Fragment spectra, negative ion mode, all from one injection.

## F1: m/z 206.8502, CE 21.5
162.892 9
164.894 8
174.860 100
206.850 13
Likely inorganic or metal-containing ion. tR 32.2 min.

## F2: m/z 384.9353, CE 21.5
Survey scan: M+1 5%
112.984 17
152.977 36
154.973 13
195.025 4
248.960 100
Likely inorganic or metal-containing ion. tR 32.2 min.

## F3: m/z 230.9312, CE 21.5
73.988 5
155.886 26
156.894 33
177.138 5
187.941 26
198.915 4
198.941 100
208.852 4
Likely inorganic or metal-containing ion. tR 32.2 min.

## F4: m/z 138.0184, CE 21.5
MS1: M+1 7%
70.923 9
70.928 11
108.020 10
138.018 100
Likely inorganic or metal-containing ion. This scan alone may not settle the call. tR 32.2 min.

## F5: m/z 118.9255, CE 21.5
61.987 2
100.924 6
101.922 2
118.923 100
Likely inorganic or metal-containing ion. The spectrum may be mixed. tR 32.2 min.

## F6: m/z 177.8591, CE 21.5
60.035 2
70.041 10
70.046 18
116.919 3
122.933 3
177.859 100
Likely inorganic or metal-containing ion. This scan alone may not settle the call. tR 32.2 min.

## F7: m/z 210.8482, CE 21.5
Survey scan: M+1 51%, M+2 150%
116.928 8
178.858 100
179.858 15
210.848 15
Likely inorganic or metal-containing ion. tR 32.2 min.

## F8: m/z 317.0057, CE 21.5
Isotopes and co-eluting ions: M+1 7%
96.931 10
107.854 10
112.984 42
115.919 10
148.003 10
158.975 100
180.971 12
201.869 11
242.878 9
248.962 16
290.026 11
Likely inorganic or metal-containing ion. tR 32.3 min.

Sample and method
Organism: Solanum lycopersicum
Acquired on: Thermo Q Exactive Plus Orbitrap
Material: roots
Treatment: hypoxia (48 h waterlogging)
Method: C30 reversed phase, negative mode
Extract: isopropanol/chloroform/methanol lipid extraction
Strain: Moneymaker
Sample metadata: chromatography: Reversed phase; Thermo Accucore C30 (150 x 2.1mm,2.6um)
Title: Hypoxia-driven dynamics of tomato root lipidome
